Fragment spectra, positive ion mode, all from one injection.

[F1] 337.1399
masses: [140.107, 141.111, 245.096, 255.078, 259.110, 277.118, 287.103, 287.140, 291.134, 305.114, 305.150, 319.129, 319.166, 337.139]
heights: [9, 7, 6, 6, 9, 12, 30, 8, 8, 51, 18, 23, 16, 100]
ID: Ion formula probably C16H21N2O6+. Elutes at 3.6 min.
Fragment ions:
  337.139 = precursor
  319.129 = C16H19N2O5+ (loss of H2O)
  305.114 = C15H17N2O5+ (loss of CH4O)
  291.134 = C15H19N2O4+ (loss of CH2O2)
  287.103 = C15H15N2O4+ (loss of CH6O2)
  277.118 = C14H17N2O4+ (loss of C2H4O2)
  255.078 = C14H11N2O3+ (loss of C2H10O3)
  140.107 = C8H14NO+

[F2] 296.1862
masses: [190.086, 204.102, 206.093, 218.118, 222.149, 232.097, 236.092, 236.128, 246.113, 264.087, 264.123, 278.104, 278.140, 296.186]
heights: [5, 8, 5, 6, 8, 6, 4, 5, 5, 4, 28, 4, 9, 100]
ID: Ion formula probably C16H26NO4+. This ion alone may not settle the call. Elutes at 4.0 min.

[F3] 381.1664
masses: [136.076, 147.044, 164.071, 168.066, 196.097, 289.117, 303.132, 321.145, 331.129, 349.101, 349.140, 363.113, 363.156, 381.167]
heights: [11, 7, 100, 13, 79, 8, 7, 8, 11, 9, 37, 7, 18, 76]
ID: C18H25N2O7+; most likely C18H24N2O7 as [M+H]+. No structure assigned. Elutes at 3.7 min.
Fragment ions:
  381.167 = precursor
  363.156 = C18H23N2O6+ (loss of H2O)
  349.140 = C17H21N2O6+ (loss of CH4O)
  331.129 = C17H19N2O5+ (loss of CH6O2)
  321.145 = C16H21N2O5+ (loss of C2H4O2)
  196.097 = C10H14NO3+
  168.066 = C8H10NO3+
  164.071 = C9H10NO2+
  147.044 = C9H7O2+
  136.076 = C8H10NO+

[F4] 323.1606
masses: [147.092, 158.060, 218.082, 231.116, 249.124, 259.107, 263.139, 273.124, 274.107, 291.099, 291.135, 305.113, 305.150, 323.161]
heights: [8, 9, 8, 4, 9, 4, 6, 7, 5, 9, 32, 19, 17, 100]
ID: Ion formula probably C16H23N2O5+. Elutes at 3.6 min.
Fragment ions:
  323.161 = precursor
  305.150 = C16H21N2O4+ (loss of H2O)
  291.135 = C15H19N2O4+ (loss of CH4O)
  274.107 = C15H16NO4+ (loss of CH7NO)
  273.124 = C15H17N2O3+ (loss of CH6O2)
  263.139 = C14H19N2O3+ (loss of C2H4O2)
  259.107 = C14H15N2O3+ (loss of C2H8O2)
  249.124 = C13H17N2O3+ (loss of C3H6O2)
  218.082 = C12H12NO3+
  158.060 = C10H8NO+
  147.092 = C9H11N2+

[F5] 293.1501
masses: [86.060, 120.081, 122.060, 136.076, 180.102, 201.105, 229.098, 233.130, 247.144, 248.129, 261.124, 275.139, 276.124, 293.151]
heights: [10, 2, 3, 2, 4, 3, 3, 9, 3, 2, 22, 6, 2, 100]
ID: Composition C15H21N2O4+; not identified further. This scan alone may not settle the call. Elutes at 4.0 min.
Fragment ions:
  293.151 = precursor
  276.124 = C15H18NO4+ (loss of NH3)
  275.139 = C15H19N2O3+ (loss of H2O)
  261.124 = C14H17N2O3+ (loss of CH4O)
  248.129 = C14H18NO3+ (loss of CH3NO)
  247.144 = C14H19N2O2+ (loss of CH2O2)
  229.098 = C13H13N2O2+ (loss of C2H8O2)
  180.102 = C10H14NO2+
  136.076 = C8H10NO+
  122.060 = C7H8NO+
  120.081 = C8H10N+
  86.060 = C4H8NO+
Structure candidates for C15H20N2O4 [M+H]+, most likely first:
  Bripiodionen, CC(C)C1OC(=C2C(=O)C(CC(N)=O)N=C2O)C=CC1C (13%)
  Epiderstatin, CC1CC(C)C(O)=NC1=CC(=O)CC1CC(=O)N=C(O)C1 (10%)
  CC1CC(C)C(O)=C(C(=N)CC2CC(=O)NC(=O)C2)C1=O (3%)
  none of these (74%)

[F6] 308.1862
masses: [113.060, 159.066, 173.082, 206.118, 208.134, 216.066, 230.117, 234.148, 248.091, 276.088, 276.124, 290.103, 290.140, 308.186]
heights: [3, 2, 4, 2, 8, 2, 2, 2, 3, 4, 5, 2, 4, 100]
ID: C17H26NO4+; most likely C17H25NO4 as [M+H]+. No structure assigned. Elutes at 3.8 min.
Fragment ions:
  308.186 = precursor
  230.117 = C14H16NO2+ (loss of C3H10O2)
  208.134 = C12H18NO2+
  206.118 = C12H16NO2+
  173.082 = C8H13O4+
  159.066 = C7H11O4+
  113.060 = C6H9O2+

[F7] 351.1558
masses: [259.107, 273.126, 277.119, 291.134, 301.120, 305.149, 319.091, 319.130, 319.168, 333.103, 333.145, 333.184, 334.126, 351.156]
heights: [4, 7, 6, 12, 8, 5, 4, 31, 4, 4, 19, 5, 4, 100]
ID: C17H23N2O6+; most likely C17H22N2O6 as [M+H]+. No structure assigned. This scan alone may not settle the call. Elutes at 3.8 min.
Fragment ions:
  351.156 = precursor
  333.145 = C17H21N2O5+ (loss of H2O)
  319.130 = C16H19N2O5+ (loss of CH4O)
  301.120 = C16H17N2O4+ (loss of CH6O2)
  291.134 = C15H19N2O4+ (loss of C2H4O2)
  277.119 = C14H17N2O4+ (loss of C3H6O2)
Structure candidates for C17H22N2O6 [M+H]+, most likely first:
  COCCNC(=O)c1c(-c2ccc(OC)c(OC)c2)noc1C(C)O (11%)
  COC(=O)C1=C(Nc2cc(OC)c(OC)cc2C)C(=O)N(CCO)C1 (6%)
  NC1C2C(CC(=O)O)OCC=C3CN4CCC1(C(=O)C(=O)O)C4CC32 (6%)
  none of these (77%)

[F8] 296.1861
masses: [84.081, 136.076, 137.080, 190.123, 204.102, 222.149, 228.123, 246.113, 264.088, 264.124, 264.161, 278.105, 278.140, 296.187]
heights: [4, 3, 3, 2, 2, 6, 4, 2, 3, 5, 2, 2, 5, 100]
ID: C16H26NO4+; most likely C16H25NO4 as [M+H]+. No structure assigned. Elutes at 3.7 min.
Fragment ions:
  296.187 = precursor
  264.161 = C15H22NO3+ (loss of CH4O)
  228.123 = C11H18NO4+ (loss of C5H8)
  222.149 = C13H20NO2+ (loss of C3H6O2)
  190.123 = C12H16NO+
  136.076 = C8H10NO+
  84.081 = C5H10N+

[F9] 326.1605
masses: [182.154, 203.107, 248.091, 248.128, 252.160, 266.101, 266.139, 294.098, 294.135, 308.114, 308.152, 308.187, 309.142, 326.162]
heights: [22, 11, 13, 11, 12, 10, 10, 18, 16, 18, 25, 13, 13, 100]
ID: Ion formula probably C16H24NO6+. Elutes at 3.5 min.
Fragment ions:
  326.162 = precursor
  266.139 = C14H20NO4+ (loss of C2H4O2)
  252.160 = C14H22NO3+ (loss of C2H2O3)
  248.128 = C14H18NO3+ (loss of C2H6O3)
  203.107 = C13H15O2+
  182.154 = C11H20NO+

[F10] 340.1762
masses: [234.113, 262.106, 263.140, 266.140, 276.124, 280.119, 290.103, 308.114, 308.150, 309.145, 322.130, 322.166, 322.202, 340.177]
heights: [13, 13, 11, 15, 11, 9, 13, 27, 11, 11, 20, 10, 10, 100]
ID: Ion formula probably C17H26NO6+. This scan alone may not settle the call. Elutes at 3.9 min.

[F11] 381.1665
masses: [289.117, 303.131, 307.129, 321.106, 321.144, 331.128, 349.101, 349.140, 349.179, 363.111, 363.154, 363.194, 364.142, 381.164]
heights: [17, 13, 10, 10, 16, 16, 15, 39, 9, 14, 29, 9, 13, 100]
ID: Composition C18H25N2O7+; not identified further. This scan alone may not settle the call. Elutes at 4.0 min.

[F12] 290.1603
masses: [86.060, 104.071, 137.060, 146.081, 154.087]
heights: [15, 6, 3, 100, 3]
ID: Composition C13H24NO6+; not identified further. This scan alone may not settle the call. Elutes at 3.6 min.
Fragment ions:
  146.081 = C6H12NO3+
  104.071 = C4H10NO2+
  86.060 = C4H8NO+

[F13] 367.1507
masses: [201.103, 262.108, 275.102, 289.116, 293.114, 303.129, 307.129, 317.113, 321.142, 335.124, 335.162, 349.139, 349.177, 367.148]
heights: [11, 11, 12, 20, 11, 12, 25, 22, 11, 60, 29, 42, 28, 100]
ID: C17H23N2O7+; most likely C17H22N2O7 as [M+H]+. No structure assigned. This scan alone may not settle the call. Elutes at 3.8 min.
Fragment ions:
  367.148 = precursor
  335.124 = C16H19N2O6+ (loss of CH4O)
  317.113 = C16H17N2O5+ (loss of CH6O2)
  307.129 = C15H19N2O5+ (loss of C2H4O2)
  293.114 = C14H17N2O5+ (loss of C3H6O2)
  289.116 = C12H19NO7+•
  262.108 = C14H16NO4+
  201.103 = C12H13N2O+

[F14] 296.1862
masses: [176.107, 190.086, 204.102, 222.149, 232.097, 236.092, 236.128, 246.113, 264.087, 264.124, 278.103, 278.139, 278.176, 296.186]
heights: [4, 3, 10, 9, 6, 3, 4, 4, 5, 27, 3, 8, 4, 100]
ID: Ion formula probably C16H26NO4+. This scan alone may not settle the call. Elutes at 3.8 min.

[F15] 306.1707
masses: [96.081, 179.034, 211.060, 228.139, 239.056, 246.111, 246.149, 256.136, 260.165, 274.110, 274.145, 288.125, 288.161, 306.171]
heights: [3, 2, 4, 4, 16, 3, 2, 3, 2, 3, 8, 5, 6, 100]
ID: Ion formula probably C17H24NO4+. Elutes at 3.5 min.

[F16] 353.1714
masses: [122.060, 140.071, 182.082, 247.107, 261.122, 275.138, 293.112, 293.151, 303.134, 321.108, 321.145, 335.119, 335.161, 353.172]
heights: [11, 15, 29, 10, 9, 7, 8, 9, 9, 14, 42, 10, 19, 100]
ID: Ion formula probably C17H25N2O6+. This ion alone may not settle the call. Elutes at 4.0 min.
Fragment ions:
  353.172 = precursor
  335.161 = C17H23N2O5+ (loss of H2O)
  321.145 = C16H21N2O5+ (loss of CH4O)
  303.134 = C16H19N2O4+ (loss of CH6O2)
  293.151 = C15H21N2O4+ (loss of C2H4O2)
  247.107 = C13H15N2O3+
  182.082 = C9H12NO3+
  140.071 = C7H10NO2+
  122.060 = C7H8NO+

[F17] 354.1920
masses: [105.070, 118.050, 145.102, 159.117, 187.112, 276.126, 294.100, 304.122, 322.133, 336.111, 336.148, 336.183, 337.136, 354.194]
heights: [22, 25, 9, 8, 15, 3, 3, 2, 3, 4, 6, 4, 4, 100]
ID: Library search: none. Tentative formulas, best first: C18H28NO6+ 0.86. The first would be C18H27NO6 as [M+H]+. If C18H28NO6+: assigned ions: 187.112 C13H15O+, 159.117 C12H15+, 145.102 C11H13+, 118.050 C4H8NO3+, 105.070 C8H9+. Elutes at 3.5 min.

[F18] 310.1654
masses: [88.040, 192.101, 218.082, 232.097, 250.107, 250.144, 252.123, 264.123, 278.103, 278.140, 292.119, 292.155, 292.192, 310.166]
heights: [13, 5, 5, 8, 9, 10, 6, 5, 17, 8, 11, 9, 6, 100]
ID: Composition C16H24NO5+; not identified further. Elutes at 3.5 min.
Fragment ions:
  310.166 = precursor
  292.155 = C16H22NO4+ (loss of H2O)
  278.140 = C15H20NO4+ (loss of CH4O)
  264.123 = C14H18NO4+ (loss of C2H6O)
  252.123 = C13H18NO4+ (loss of C3H6O)
  250.144 = C14H20NO3+ (loss of C2H4O2)
  250.107 = C13H16NO4+ (loss of C3H8O)
  232.097 = C13H14NO3+ (loss of C3H10O2)
  192.101 = C11H14NO2+
  88.040 = C3H6NO2+

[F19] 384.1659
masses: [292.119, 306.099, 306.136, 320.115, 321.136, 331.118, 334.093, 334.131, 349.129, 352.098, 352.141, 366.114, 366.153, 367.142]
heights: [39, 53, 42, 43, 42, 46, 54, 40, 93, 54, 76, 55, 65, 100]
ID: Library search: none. No formula scored well. Precursor loses CH4O to 352.141, H2O + NH3 to 349.129. Elutes at 4.0 min.

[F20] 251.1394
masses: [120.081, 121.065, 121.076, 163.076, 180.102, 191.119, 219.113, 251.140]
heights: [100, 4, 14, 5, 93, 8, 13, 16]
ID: [M+H]+ of C13H18N2O3; a weak lead is COC(=O)C(Cc1ccccc1)NC(=O)C(C)N or something close to it. Likely class: Carboxylic acids and derivatives. Elutes at 3.9 min.
Fragment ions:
  251.140 = precursor
  219.113 = C12H15N2O2+ (loss of CH4O)
  191.119 = C11H15N2O+ (loss of C2H4O2)
  180.102 = C10H14NO2+ (loss of C3H5NO)
  163.076 = C10H11O2+ (loss of C3H8N2O)
  121.076 = C7H9N2+
  120.081 = C8H10N+
Structure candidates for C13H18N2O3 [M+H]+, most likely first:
  COC(=O)C(Cc1ccccc1)NC(=O)C(C)N (63%)
  none of these (37%)

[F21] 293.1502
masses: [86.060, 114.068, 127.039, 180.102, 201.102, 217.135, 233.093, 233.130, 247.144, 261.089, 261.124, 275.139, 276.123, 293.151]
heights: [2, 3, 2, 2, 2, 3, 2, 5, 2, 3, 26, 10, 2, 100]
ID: Composition C15H21N2O4+; not identified further. This scan alone may not settle the call. Elutes at 3.7 min.
Fragment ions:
  293.151 = precursor
  276.123 = C15H18NO4+ (loss of NH3)
  275.139 = C15H19N2O3+ (loss of H2O)
  261.124 = C14H17N2O3+ (loss of CH4O)
  247.144 = C14H19N2O2+ (loss of CH2O2)
  233.093 = C12H13N2O3+ (loss of C3H8O)
  217.135 = C13H17N2O+ (loss of C2H4O3)
  201.102 = C12H13N2O+ (loss of C3H8O3)
  180.102 = C10H14NO2+
  127.039 = C6H7O3+
  86.060 = C4H8NO+

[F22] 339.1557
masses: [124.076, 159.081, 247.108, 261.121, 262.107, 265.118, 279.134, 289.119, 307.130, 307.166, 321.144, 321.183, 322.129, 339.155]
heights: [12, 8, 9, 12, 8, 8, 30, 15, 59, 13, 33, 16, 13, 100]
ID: Ion formula probably C16H23N2O6+. Elutes at 4.0 min.
Fragment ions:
  339.155 = precursor
  322.129 = C16H20NO6+ (loss of NH3)
  307.130 = C15H19N2O5+ (loss of CH4O)
  289.119 = C15H17N2O4+ (loss of CH6O2)
  279.134 = C14H19N2O4+ (loss of C2H4O2)
  265.118 = C13H17N2O4+ (loss of C3H6O2)
  247.108 = C13H15N2O3+ (loss of C3H8O3)
  159.081 = C11H11O+
  124.076 = C7H10NO+

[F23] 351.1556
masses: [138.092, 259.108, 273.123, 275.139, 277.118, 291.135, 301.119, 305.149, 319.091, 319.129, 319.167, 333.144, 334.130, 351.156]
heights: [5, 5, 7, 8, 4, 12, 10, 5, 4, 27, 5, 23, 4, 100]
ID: Ion formula probably C17H23N2O6+. This scan alone may not settle the call. Elutes at 3.7 min.
Fragment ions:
  351.156 = precursor
  334.130 = C17H20NO6+ (loss of NH3)
  333.144 = C17H21N2O5+ (loss of H2O)
  319.129 = C16H19N2O5+ (loss of CH4O)
  301.119 = C16H17N2O4+ (loss of CH6O2)
  291.135 = C15H19N2O4+ (loss of C2H4O2)
  277.118 = C14H17N2O4+ (loss of C3H6O2)
  275.139 = C15H19N2O3+ (loss of C2H4O3)
  273.123 = C15H17N2O3+ (loss of C2H6O3)
  259.108 = C14H15N2O3+ (loss of C3H8O3)
  138.092 = C8H12NO+

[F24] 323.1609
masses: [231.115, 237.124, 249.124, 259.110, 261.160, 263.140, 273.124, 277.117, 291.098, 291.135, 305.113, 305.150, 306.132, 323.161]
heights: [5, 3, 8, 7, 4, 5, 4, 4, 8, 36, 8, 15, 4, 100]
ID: Ion formula probably C16H23N2O5+. Elutes at 3.6 min.
Fragment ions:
  323.161 = precursor
  305.150 = C16H21N2O4+ (loss of H2O)
  291.135 = C15H19N2O4+ (loss of CH4O)
  273.124 = C15H17N2O3+ (loss of CH6O2)
  263.140 = C14H19N2O3+ (loss of C2H4O2)
  261.160 = C15H21N2O2+ (loss of CH2O3)
  249.124 = C13H17N2O3+ (loss of C3H6O2)
  237.124 = C12H17N2O3+ (loss of C4H6O2)

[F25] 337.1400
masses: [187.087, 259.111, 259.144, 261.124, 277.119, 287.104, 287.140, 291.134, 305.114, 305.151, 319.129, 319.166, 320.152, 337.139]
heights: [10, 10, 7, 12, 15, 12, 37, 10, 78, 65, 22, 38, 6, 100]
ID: Ion formula probably C16H21N2O6+. Elutes at 3.5 min.
Fragment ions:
  337.139 = precursor
  319.129 = C16H19N2O5+ (loss of H2O)
  305.114 = C15H17N2O5+ (loss of CH4O)
  291.134 = C15H19N2O4+ (loss of CH2O2)
  287.104 = C15H15N2O4+ (loss of CH6O2)
  277.119 = C14H17N2O4+ (loss of C2H4O2)
  261.124 = C14H17N2O3+ (loss of C2H4O3)
  259.144 = C15H19N2O2+ (loss of CH2O4)
  187.087 = C11H11N2O+

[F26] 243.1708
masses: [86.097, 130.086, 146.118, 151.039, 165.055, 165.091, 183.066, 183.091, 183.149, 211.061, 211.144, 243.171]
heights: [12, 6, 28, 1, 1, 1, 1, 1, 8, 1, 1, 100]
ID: C12H23N2O3+; most likely C12H22N2O3 as [M+H]+. No structure assigned. Likely class: Carboxylic acids and derivatives. Elutes at 3.8 min.
Fragment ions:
  243.171 = precursor
  211.144 = C11H19N2O2+ (loss of CH4O)
  183.149 = C10H19N2O+ (loss of C2H4O2)
  146.118 = C7H16NO2+ (loss of C5H7NO)
  130.086 = C6H12NO2+
  86.097 = C5H12N+

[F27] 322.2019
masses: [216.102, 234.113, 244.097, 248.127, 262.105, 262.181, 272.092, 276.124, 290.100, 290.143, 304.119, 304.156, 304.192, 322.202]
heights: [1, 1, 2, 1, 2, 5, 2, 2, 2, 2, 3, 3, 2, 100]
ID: Ion formula probably C18H28NO4+. This scan alone may not settle the call. Elutes at 3.5 min.

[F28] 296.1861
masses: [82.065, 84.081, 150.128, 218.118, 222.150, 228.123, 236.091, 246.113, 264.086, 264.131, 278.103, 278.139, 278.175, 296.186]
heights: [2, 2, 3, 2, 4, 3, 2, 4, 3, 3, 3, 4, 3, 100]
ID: Ion formula probably C16H26NO4+. This scan alone may not settle the call. Elutes at 3.5 min.

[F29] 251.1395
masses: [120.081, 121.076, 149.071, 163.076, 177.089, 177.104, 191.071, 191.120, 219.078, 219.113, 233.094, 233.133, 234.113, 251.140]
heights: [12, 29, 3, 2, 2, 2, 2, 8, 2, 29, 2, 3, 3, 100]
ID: C13H19N2O3+; most likely C13H18N2O3 as [M+H]+. No structure assigned. This scan alone may not settle the call. Elutes at 3.6 min.
Fragment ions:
  251.140 = precursor
  234.113 = C13H16NO3+ (loss of NH3)
  219.113 = C12H15N2O2+ (loss of CH4O)
  191.071 = C11H11O3+ (loss of C2H8N2)
  163.076 = C10H11O2+ (loss of C3H8N2O)
  149.071 = C8H9N2O+
  121.076 = C7H9N2+
  120.081 = C8H10N+

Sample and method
Source given for the study: environmental samples
Instrument: Q Exactive
Study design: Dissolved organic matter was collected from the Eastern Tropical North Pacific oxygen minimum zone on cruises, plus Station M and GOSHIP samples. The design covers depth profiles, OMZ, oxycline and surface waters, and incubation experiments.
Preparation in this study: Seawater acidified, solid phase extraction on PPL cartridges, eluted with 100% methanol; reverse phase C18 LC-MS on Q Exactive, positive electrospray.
Extract: solid phase extraction (PPL), methanol
Method: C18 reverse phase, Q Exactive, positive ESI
Setting: Station M
Material: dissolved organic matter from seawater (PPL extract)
Project: Lab ETNP 2017 and 2018
Repository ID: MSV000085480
